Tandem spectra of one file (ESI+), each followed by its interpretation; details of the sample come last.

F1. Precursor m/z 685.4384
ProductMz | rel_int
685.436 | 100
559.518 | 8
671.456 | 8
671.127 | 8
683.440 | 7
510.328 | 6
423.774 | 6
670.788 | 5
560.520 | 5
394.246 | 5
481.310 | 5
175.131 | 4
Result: Tentative composition C42H63NaO4P+. Another ion of the same compound would help confirm this. RT = 717 s

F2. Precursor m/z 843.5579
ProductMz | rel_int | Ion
843.558 | 100 | C46H81N2NaO8P+ (precursor)
184.073 | 4 | 
591.379 | 3 | 
821.049 | 3 | 
475.288 | 3 | C21H45N2NaO6P+
200.122 | 3 | 
87.043 | 3 | C4H7O2+
649.416 | 2 | 
157.119 | 2 | 
707.451 | 2 | 
117.090 | 2 | C6H13O2+
229.140 | 2 | C10H22NaO4+
841.630 | 2 | 
821.562 | 1 | 
533.330 | 1 | C24H51N2NaO7P+
Result: Tentative composition C46H81N2NaO8P+. Another ion of the same compound would help confirm this. Confidence 0.66. RT = 649 s

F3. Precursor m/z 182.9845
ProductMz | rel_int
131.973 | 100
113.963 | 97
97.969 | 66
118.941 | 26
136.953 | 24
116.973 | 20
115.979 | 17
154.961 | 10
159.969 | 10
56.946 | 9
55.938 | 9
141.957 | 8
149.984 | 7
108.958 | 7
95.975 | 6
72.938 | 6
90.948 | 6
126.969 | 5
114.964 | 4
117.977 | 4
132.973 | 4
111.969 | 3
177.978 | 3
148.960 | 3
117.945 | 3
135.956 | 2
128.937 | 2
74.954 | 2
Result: Reads as inorganic or metal-containing ion. Confidence 0.80. RT = 806 s

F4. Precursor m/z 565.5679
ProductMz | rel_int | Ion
282.278 | 100 | C18H36NO+
310.310 | 90 | C20H40NO+
299.306 | 26 | C18H39N2O+
327.337 | 25 | C20H43N2O+
311.313 | 21 | 
283.281 | 20 | 
281.294 | 18 | C18H37N2+
565.567 | 16 | C36H73N2O2+ (precursor)
309.328 | 16 | 
300.310 | 8 | 
328.338 | 6 | 
563.371 | 3 | 
562.632 | 3 | 
Result: [M+H]+ of C36H72N2O2; a weak lead is N-[2-(hexadecanoylamino)ethyl]octadecanamide, CCCCCCCCCCCCCCCCCC(=O)NCCNC(=O)CCCCCCCCCCCCCCC or something close to it. Likely class: Fatty Acyls. Confidence 0.64. RT = 784 s.
Chance of each structure for C36H72N2O2 [M+H]+: N-[2-(hexadecanoylamino)ethyl]octadecanamide, CCCCCCCCCCCCCCCCCC(=O)NCCNC(=O)CCCCCCCCCCCCCCC, p=0.64; something else, p=0.36

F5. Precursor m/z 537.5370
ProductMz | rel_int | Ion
282.279 | 100 | C18H36NO+
299.306 | 22 | C18H39N2O+
283.283 | 20 | 
281.295 | 15 | C18H37N2+
300.309 | 4 | 
537.537 | 4 | C34H69N2O2+ (precursor)
535.324 | 3 | 
Result: [M+H]+ of C34H68N2O2; a weak lead is N-[2-(hexadecanoylamino)ethyl]hexadecanamide, CCCCCCCCCCCCCCCC(=O)NCCNC(=O)CCCCCCCCCCCCCCC or something close to it. Likely class: Fatty Acyls. Confidence 0.68. RT = 718 s.
Chance of each structure for C34H68N2O2 [M+H]+: N-[2-(hexadecanoylamino)ethyl]hexadecanamide, CCCCCCCCCCCCCCCC(=O)NCCNC(=O)CCCCCCCCCCCCCCC, p=0.68; something else, p=0.32

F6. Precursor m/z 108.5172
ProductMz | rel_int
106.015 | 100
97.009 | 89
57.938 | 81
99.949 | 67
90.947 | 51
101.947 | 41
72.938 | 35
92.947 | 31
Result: Reads as inorganic or metal-containing ion. A better scan would help confirm this. Confidence 0.78. RT = 793 s

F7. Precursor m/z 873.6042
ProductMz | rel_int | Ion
873.605 | 100 | C50H86N2O8P+ (precursor)
505.338 | 3 | C25H50N2O6P+
563.380 | 3 | 
389.252 | 2 | 
175.130 | 2 | 
186.123 | 2 | 
447.292 | 2 | 
117.090 | 2 | 
737.513 | 2 | 
795.539 | 2 | C47H76N2O6P+ loss of C3H10O2
157.122 | 1 | C9H17O2+
621.417 | 1 | 
244.162 | 1 | 
854.595 | 1 | C50H83N2O7P+•
185.117 | 1 | C10H17O3+
679.457 | 1 | 
203.053 | 1 | 
Result: A weak lead: PC 42:9, C50H82NO8P, [M+NH4]+. A better scan would help confirm this. Confidence 0.66. RT = 646 s

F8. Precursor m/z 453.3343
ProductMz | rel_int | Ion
187.037 | 100 | C9H8NaO3+
453.335 | 22 | C28H46NaO3+ (precursor)
205.049 | 12 | 
188.035 | 8 | 
171.013 | 5 | 
Result: Tentative composition C28H46NaO3+. Confidence 0.58. RT = 641 s.
Chance of each structure for C28H46O3 [M+Na]+: Cc1c(O)cc2c(c1C=O)OC(C)(CCCC(C)CCCC(C)CCCC(C)C)CC2, p=0.11; Cc1cc(O)c(C=O)c2c1OC(C)(CCCC(C)CCCC(C)CCCC(C)C)CC2, p=0.10; CC(=O)c1c(O)ccc2c1OC(C)(CCCC(C)CCCC(C)CCCC(C)C)CC2, p=0.06; CC(=O)c1cc2c(cc1O)OC(C)(CCCC(C)CCCC(C)CCCC(C)C)CC2, p=0.04; something else, p=0.69

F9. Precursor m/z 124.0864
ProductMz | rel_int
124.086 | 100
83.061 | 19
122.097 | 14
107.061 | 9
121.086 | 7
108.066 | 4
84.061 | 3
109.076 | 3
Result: Ion formula C6H10N3+; adduct and structure open. RT = 789 s

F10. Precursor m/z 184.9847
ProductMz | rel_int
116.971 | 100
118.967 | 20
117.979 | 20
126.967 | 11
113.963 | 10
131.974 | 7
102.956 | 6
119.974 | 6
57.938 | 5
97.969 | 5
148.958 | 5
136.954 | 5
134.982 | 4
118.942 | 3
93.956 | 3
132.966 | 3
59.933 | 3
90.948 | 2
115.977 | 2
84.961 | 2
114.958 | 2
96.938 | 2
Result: Reads as inorganic or metal-containing ion. Confidence 0.80. RT = 794 s

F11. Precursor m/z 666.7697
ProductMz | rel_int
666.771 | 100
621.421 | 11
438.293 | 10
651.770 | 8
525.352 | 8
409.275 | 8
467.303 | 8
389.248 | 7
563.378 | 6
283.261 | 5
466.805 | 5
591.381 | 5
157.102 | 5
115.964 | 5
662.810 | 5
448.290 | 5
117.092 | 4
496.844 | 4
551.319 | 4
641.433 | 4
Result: Reads as inorganic or metal-containing ion. A better scan would help confirm this. Confidence 0.71. RT = 707 s

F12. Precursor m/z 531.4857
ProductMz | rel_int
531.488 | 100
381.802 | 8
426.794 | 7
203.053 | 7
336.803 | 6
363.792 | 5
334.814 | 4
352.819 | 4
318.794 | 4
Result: Ion formula C32H64N2NaO2+; adduct and structure open. Another ion of the same compound would help confirm this. RT = 671 s

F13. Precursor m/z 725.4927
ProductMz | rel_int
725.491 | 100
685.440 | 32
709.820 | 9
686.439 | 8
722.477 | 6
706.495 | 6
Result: Tentative composition C41H72O8P+. What was isolated is the M+2 isotope of that ion. RT = 758 s

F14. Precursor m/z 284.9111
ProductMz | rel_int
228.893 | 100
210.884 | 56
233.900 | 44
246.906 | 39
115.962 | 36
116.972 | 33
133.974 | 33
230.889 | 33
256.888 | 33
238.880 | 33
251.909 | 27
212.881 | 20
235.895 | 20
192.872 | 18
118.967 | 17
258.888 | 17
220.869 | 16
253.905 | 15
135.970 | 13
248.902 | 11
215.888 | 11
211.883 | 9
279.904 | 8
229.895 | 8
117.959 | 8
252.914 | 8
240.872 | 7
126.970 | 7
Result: Reads as inorganic or metal-containing ion. Confidence 0.80. RT = 669 s

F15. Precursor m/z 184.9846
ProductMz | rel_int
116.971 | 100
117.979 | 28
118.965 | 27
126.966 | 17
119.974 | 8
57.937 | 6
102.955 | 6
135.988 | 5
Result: Reads as inorganic or metal-containing ion. Confidence 0.80. RT = 763 s

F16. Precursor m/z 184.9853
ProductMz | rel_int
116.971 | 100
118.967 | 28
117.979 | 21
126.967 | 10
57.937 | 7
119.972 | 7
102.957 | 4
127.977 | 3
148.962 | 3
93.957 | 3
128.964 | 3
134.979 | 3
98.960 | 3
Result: Reads as inorganic or metal-containing ion. Confidence 0.80. RT = 683 s

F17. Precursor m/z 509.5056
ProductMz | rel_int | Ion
282.280 | 100 | C18H36NO+
254.248 | 99 | C16H32NO+
299.303 | 27 | C18H39N2O+
255.252 | 22 | 
283.281 | 22 | 
271.273 | 16 | C16H35N2O+
253.263 | 15 | C16H33N2+
226.220 | 13 | 
507.324 | 10 | 
281.296 | 8 | 
310.312 | 8 | 
300.308 | 7 | 
509.510 | 6 | 
272.282 | 5 | 
227.224 | 3 | 
Result: [M+H]+ of C32H64N2O2; a weak lead is N-[2-(tetradecanoylamino)ethyl]hexadecanamide, CCCCCCCCCCCCCCCC(=O)NCCNC(=O)CCCCCCCCCCCCC or something close to it. Likely class: Fatty Acyls. Confidence 0.50. RT = 671 s.
Chance of each structure for C32H64N2O2 [M+H]+: N-[2-(tetradecanoylamino)ethyl]hexadecanamide, CCCCCCCCCCCCCCCC(=O)NCCNC(=O)CCCCCCCCCCCCC, p=0.50; something else, p=0.50

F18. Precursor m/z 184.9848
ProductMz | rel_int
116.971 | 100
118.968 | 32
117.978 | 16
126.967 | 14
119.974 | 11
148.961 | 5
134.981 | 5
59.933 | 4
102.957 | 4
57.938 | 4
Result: Reads as inorganic or metal-containing ion. Confidence 0.80. RT = 726 s

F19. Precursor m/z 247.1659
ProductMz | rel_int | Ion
124.087 | 100 | C6H10N3+
148.087 | 19 | C8H10N3+ loss of C4H9N3
125.090 | 14 | 
165.112 | 11 | C8H13N4+ loss of C4H6N2
107.061 | 7 | C6H7N2+
166.116 | 3 | 
189.111 | 3 | 
204.123 | 3 | 
148.049 | 3 | 
Result: Tentative composition C12H19N6+. Confidence 0.74. RT = 790 s

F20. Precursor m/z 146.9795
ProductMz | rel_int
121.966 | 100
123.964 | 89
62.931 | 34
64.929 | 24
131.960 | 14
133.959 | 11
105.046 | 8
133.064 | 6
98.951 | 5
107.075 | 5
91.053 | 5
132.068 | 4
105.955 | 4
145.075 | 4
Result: Reads as inorganic or metal-containing ion. Confidence 0.80. RT = 787 s

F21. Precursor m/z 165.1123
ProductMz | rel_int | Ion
124.087 | 100 | C6H10N3+ loss of C2H3N
148.086 | 45 | C8H10N3+ loss of NH3
147.090 | 22 | 
123.083 | 22 | 
83.060 | 17 | C4H7N2+ loss of C4H6N2
125.081 | 14 | C5H9N4+ loss of C3H4
95.060 | 11 | C5H7N2+ loss of C3H6N2
107.060 | 11 | C6H7N2+ loss of C2H6N2
163.094 | 11 | 
122.073 | 11 | 
149.089 | 9 | 
121.078 | 8 | 
120.079 | 8 | 
134.094 | 6 | 
109.074 | 5 | 
105.042 | 5 | 
Result: Ion formula C8H13N4+; adduct and structure open. A better scan would help confirm this. Confidence 0.96. RT = 788 s

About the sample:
Source given for the study: food metagenome
Acquired on: maXis
Material: food
Method: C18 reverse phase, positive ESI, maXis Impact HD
Study: GFOP - Food - Plate1-26;28
Repository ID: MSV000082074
